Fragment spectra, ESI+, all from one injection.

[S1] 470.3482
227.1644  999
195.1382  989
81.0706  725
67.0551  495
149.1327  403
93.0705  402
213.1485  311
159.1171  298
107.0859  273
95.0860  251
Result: Tentative composition C26H48NO6+. Confidence 0.76. Collision energy 27.5.
Peak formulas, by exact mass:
  227.1644 C13H23O3+
  213.1485 C12H21O3+
  195.1382 C12H19O2+
  159.1171 C12H15+
  149.1327 C11H17+
  107.0859 C8H11+
  95.0860 C7H11+
  93.0705 C7H9+
  81.0706 C6H9+
  67.0551 C5H7+

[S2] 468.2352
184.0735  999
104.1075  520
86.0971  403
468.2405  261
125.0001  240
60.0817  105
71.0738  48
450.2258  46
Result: A weak lead: LPC 12:2;O2, C20H38NO9P, [M+H]+. Confidence 0.76. Collision energy 27.5.
Peak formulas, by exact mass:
  468.2405 precursor
  450.2258 C20H37NO8P+ (loss of H2O)
  184.0735 C5H15NO4P+
  125.0001 C2H6O4P+
  104.1075 C5H14NO+
  86.0971 C5H12N+
  60.0817 C3H10N+

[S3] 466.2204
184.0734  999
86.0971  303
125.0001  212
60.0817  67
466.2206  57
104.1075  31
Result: Tentative composition C20H37NO9P+. Confidence 0.75. Collision energy 27.5.
Peak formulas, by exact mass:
  466.2206 precursor
  184.0734 C5H15NO4P+
  125.0001 C2H6O4P+
  86.0971 C5H12N+
  60.0817 C3H10N+

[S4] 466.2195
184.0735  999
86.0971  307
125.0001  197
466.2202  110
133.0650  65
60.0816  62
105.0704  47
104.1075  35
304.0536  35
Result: Tentative composition C20H37NO9P+. Confidence 0.75. Collision energy 27.5.
Peak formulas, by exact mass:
  466.2202 precursor
  184.0735 C5H15NO4P+
  133.0650 C9H9O+
  125.0001 C2H6O4P+
  105.0704 C8H9+
  86.0971 C5H12N+
  60.0816 C3H10N+

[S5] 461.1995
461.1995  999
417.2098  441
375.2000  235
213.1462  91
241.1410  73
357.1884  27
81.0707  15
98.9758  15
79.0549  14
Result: Tentative composition C19H34NaO11+. Confidence 0.67. Collision energy 27.5.
Peak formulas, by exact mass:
  461.1995 precursor
  417.2098 C18H34NaO9+ (loss of CO2)
  375.2000 C16H32NaO8+ (loss of C3H2O3)
  357.1884 C16H30NaO7+
  241.1410 C11H22NaO4+
  213.1462 C10H22NaO3+

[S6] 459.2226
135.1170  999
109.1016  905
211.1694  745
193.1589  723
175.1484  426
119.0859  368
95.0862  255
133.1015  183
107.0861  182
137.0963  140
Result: [M+H]+ of C22H34O10; a weak lead is CC1=CC(=O)CC(C)(C)C1CCC(C)OC1OC(COC(=O)CC(=O)O)C(O)C(O)C1O or something close to it. Class: Fatty Acyls. Confidence 0.69. Collision energy 27.5.
Possible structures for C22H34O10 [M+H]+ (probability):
  CC1=CC(=O)CC(C)(C)C1CCC(C)OC1OC(COC(=O)CC(=O)O)C(O)C(O)C1O, p=0.69
  none of these, p=0.31
Peak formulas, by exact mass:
  211.1694 C13H23O2+
  193.1589 C13H21O+
  175.1484 C13H19+
  137.0963 C9H13O+
  135.1170 C10H15+
  133.1015 C10H13+
  119.0859 C9H11+
  109.1016 C8H13+
  107.0861 C8H11+
  95.0862 C7H11+

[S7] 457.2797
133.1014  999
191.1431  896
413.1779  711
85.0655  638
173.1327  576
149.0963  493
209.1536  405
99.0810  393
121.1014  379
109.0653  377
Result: Small ions: 173.1327 C13H17+, 149.0963 C10H13O+, 133.1014 C10H13+, 121.1014 C9H13+, 109.0653 C7H9O+, 99.0810 C6H11O+, 85.0655 C5H9O+. Collision energy 27.5.

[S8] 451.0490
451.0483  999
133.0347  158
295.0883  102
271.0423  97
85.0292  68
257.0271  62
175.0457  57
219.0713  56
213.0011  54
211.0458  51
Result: Unknown. Collision energy 27.5.

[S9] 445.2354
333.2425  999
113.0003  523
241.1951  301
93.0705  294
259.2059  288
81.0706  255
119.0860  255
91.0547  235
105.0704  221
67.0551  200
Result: C22H38O7P+; most likely C22H37O7P as [M+H]+. No structure assigned. Confidence 0.83. Collision energy 27.5.
Possible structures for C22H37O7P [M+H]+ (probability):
  CCC=CCC=CCC=CCC=CCCCCC(=O)OCC(O)COP(=O)(O)OC (in silico), p=0.08
  CCC=CCC=CCC=CCC=CCCCCC(=O)OC(CO)COP(=O)(O)OC (in silico), p=0.03
  none of these, p=0.89
Peak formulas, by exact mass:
  333.2425 C21H33O3+
  259.2059 C18H27O+
  241.1951 C18H25+
  119.0860 C9H11+
  113.0003 CH6O4P+
  105.0704 C8H9+
  93.0705 C7H9+
  91.0547 C7H7+
  81.0706 C6H9+
  67.0551 C5H7+

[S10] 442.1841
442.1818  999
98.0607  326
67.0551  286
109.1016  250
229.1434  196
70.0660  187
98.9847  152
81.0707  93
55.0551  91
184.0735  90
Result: Small ions: 109.1016 C8H13+, 98.0607 C5H8NO+, 81.0707 C6H9+. Collision energy 27.5.

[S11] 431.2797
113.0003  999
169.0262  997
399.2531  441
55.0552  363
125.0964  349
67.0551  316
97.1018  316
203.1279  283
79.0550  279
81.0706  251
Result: Tentative composition C26H39O5+. Confidence 0.63. Collision energy 27.5.
Peak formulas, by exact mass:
  399.2531 C25H35O4+ (loss of CH4O)
  203.1279 C10H19O4+
  125.0964 C8H13O+
  97.1018 C7H13+
  81.0706 C6H9+
  79.0550 C6H7+
  67.0551 C5H7+
  55.0552 C4H7+

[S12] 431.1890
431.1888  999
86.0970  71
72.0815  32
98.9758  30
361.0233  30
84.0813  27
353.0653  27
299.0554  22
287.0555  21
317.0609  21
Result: Small ions: 86.0970 C5H12N+, 84.0813 C5H10N+, 72.0815 C4H10N+. Often a marker: 86.0970 (leucine or isoleucine immonium), 84.0813 (lysine or pipecolate immonium); isomers are possible. Collision energy 27.5.

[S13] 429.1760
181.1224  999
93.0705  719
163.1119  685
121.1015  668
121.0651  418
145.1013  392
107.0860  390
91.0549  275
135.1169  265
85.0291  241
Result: C20H29O10+; most likely C20H28O10 as [M+H]+. No structure assigned. Confidence 0.85. Collision energy 27.5.
Peak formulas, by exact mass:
  181.1224 C11H17O2+
  163.1119 C11H15O+
  145.1013 C11H13+
  135.1169 C10H15+
  121.1015 C9H13+
  121.0651 C8H9O+
  107.0860 C8H11+
  93.0705 C7H9+
  91.0549 C7H7+
  85.0291 C4H5O2+

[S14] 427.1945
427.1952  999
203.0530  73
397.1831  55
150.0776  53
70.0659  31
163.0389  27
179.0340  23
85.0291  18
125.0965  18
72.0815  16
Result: Small ions: 150.0776 C6H8N5+, 125.0965 C8H13O+, 85.0291 C4H5O2+, 72.0815 C4H10N+. Collision energy 27.5.

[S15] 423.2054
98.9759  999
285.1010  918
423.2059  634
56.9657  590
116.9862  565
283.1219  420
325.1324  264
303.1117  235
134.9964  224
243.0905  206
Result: Unassigned. Collision energy 27.5.

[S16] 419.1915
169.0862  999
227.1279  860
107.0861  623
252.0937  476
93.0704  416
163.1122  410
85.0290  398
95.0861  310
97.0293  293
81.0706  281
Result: Precursor loses C12H20O10 to 95.0861. Small ions: 163.1122 C11H15O+, 107.0861 C8H11+, 95.0861 C7H11+, 93.0704 C7H9+, 85.0290 C4H5O2+, 81.0706 C6H9+. Collision energy 27.5.

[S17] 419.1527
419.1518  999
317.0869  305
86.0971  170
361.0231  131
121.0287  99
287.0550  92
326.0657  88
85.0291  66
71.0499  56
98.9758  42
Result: Small ions: 86.0971 C5H12N+, 85.0291 C4H5O2+, 71.0499 C4H7O+. Often a marker: 86.0971 (leucine or isoleucine immonium); isomers are possible. Collision energy 27.5.

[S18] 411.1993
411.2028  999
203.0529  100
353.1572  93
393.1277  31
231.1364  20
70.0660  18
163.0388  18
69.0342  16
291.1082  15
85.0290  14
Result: Precursor loses C6H12O6 to 231.1364. Small ions: 85.0290 C4H5O2+, 69.0342 C4H5O+. Collision energy 27.5.

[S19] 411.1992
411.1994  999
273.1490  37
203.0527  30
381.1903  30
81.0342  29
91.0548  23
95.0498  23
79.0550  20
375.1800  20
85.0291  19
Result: Precursor loses CH2O to 381.1903, 2 H2O to 375.1800. Small ions: 95.0498 C6H7O+, 91.0548 C7H7+, 85.0291 C4H5O2+, 81.0342 C5H5O+, 79.0550 C6H7+. Often a marker: 91.0548 (benzyl or tropylium); isomers are possible. Collision energy 27.5.

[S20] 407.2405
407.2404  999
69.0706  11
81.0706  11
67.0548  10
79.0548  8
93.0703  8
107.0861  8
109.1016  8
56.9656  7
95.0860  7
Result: Tentative composition C21H36NaO6+. Confidence 0.85. Collision energy 27.5.
Peak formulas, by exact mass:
  407.2404 precursor
  109.1016 C8H13+
  107.0861 C8H11+
  95.0860 C7H11+
  93.0703 C7H9+
  81.0706 C6H9+
  79.0548 C6H7+
  69.0706 C5H9+
  67.0548 C5H7+

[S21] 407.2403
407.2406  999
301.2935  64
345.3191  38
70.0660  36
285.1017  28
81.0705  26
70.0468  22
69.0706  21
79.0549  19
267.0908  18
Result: Small ions: 81.0705 C6H9+, 79.0549 C6H7+, 69.0706 C5H9+. Collision energy 27.5.

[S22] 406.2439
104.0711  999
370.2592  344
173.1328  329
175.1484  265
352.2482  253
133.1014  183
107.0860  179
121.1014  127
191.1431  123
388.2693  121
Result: Tentative composition C19H36NO8+. Confidence 0.66. Collision energy 27.5.
Peak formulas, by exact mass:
  191.1431 C13H19O+
  175.1484 C13H19+
  173.1328 C13H17+
  133.1014 C10H13+
  121.1014 C9H13+
  107.0860 C8H11+

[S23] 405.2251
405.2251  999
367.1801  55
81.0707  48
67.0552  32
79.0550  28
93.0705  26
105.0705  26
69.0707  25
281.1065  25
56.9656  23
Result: C21H34NaO6+; most likely C21H34O6 as [M+Na]+. No structure assigned. Confidence 0.70. Collision energy 27.5.
Peak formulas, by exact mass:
  405.2251 precursor
  105.0705 C8H9+
  93.0705 C7H9+
  81.0707 C6H9+
  79.0550 C6H7+
  69.0707 C5H9+
  67.0552 C5H7+

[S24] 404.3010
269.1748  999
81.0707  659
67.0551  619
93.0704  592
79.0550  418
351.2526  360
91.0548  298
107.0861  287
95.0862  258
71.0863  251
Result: C21H42NO6+; most likely C21H38O6 as [M+NH4]+. No structure assigned. Confidence 0.96. Collision energy 27.5.
Peak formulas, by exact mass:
  107.0861 C8H11+
  95.0862 C7H11+
  93.0704 C7H9+
  91.0548 C7H7+
  81.0707 C6H9+
  79.0550 C6H7+
  71.0863 C5H11+
  67.0551 C5H7+

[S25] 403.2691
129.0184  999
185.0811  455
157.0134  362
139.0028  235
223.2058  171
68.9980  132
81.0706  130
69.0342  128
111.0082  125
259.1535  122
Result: Precursor loses C6H12O6 to 223.2058. Small ions: 129.0184 C5H5O4+, 111.0082 C5H3O3+, 81.0706 C6H9+, 69.0342 C4H5O+. Collision energy 27.5.

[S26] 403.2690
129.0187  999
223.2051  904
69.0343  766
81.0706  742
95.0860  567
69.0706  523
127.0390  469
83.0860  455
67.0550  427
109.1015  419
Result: Precursor loses C6H12O6 to 223.2051. Small ions: 129.0187 C5H5O4+, 127.0390 C6H7O3+, 109.1015 C8H13+, 95.0860 C7H11+, 83.0860 C6H11+, 81.0706 C6H9+. Collision energy 27.5.

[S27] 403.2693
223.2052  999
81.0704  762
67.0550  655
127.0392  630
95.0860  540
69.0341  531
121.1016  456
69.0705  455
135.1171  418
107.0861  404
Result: Precursor loses C6H12O6 to 223.2052. Small ions: 135.1171 C10H15+, 127.0392 C6H7O3+, 121.1016 C9H13+, 107.0861 C8H11+, 95.0860 C7H11+, 81.0704 C6H9+, 69.0705 C5H9+, 69.0341 C4H5O+. Collision energy 27.5.

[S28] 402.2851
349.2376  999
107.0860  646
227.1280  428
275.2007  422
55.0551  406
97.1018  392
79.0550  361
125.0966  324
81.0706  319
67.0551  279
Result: A weak lead: MG 18:3;O2, C21H36O6, [M+NH4]+. Confidence 0.54. Collision energy 27.5.
Peak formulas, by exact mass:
  349.2376 C21H33O4+ (loss of 2 H2O + NH3)
  275.2007 C18H27O2+
  227.1280 C12H19O4+
  125.0966 C8H13O+
  107.0860 C8H11+
  97.1018 C7H13+
  81.0706 C6H9+
  79.0550 C6H7+
  67.0551 C5H7+
  55.0551 C4H7+

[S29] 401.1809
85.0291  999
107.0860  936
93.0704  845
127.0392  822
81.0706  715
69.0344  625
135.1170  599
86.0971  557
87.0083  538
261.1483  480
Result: Small ions: 135.1170 C10H15+, 127.0392 C6H7O3+, 107.0860 C8H11+, 93.0704 C7H9+, 87.0083 C3H3O3+, 86.0971 C5H12N+, 85.0291 C4H5O2+, 81.0706 C6H9+. Often a marker: 86.0971 (leucine or isoleucine immonium); isomers are possible. Collision energy 27.5.

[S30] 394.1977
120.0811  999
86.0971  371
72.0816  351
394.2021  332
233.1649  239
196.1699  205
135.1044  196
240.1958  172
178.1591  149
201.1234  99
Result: [M+H]+ of C19H27N3O6; probably Glu-Val-Phe, CC(C)C(NC(=O)C(N)CCC(=O)O)C(=O)NC(Cc1ccccc1)C(=O)O or a near isomer. Class: Polypeptides. Confidence 0.85. Collision energy 27.5.
Possible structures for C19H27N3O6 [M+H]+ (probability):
  Glu-Phe-Val, CC(C)C(NC(=O)C(Cc1ccccc1)NC(=O)C(N)CCC(=O)O)C(=O)O, p=0.11
  Glu-Val-Phe, CC(C)C(NC(=O)C(N)CCC(=O)O)C(=O)NC(Cc1ccccc1)C(=O)O, p=0.05
  none of these, p=0.84
Peak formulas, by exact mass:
  394.2021 precursor
  233.1649 C14H21N2O+
  201.1234 C9H17N2O3+
  196.1699 C12H22NO+
  178.1591 C12H20N+
  135.1044 C9H13N+•
  120.0811 C8H10N+
  86.0971 C5H12N+
  72.0816 C4H10N+

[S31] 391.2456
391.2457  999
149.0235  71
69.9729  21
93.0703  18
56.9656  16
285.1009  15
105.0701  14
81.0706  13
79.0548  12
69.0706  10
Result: Tentative composition C21H36NaO5+. Confidence 0.81. Collision energy 27.5.
Peak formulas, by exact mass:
  391.2457 precursor
  149.0235 C8H5O3+
  105.0701 C8H9+
  93.0703 C7H9+
  81.0706 C6H9+
  79.0548 C6H7+
  69.0706 C5H9+

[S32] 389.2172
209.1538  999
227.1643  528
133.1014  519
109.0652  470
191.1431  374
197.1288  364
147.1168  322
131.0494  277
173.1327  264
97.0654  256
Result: Precursor loses C6H10O5 to 227.1643, C6H12O6 to 209.1538. Small ions: 173.1327 C13H17+, 147.1168 C11H15+, 133.1014 C10H13+, 109.0652 C7H9O+, 97.0654 C6H9O+. Collision energy 27.5.

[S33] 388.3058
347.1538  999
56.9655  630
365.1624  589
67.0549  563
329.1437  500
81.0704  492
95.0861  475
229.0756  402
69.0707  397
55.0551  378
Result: Tentative composition C21H42NO5+. The call may need more than this one scan. Confidence 0.60. Collision energy 27.5.
Peak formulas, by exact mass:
  95.0861 C7H11+
  81.0704 C6H9+
  69.0707 C5H9+
  67.0549 C5H7+
  55.0551 C4H7+

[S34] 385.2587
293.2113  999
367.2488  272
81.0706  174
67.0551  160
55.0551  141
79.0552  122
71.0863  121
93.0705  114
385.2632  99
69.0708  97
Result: A weak lead: MG 18:3;O2, C21H36O6, [M+H]+. Confidence 0.57. Collision energy 27.5.
Peak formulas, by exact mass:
  385.2632 precursor
  367.2488 C21H35O5+ (loss of H2O)
  293.2113 C18H29O3+ (loss of C3H8O3)
  93.0705 C7H9+
  81.0706 C6H9+
  79.0552 C6H7+
  71.0863 C5H11+
  69.0708 C5H9+
  67.0551 C5H7+
  55.0551 C4H7+

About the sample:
Species named by the depositors: Calystegia hederacea
Acquired on: Q Exactive
Study: Reference metabolome of Calystegia hederacea, several tissues, redundant spectra removed
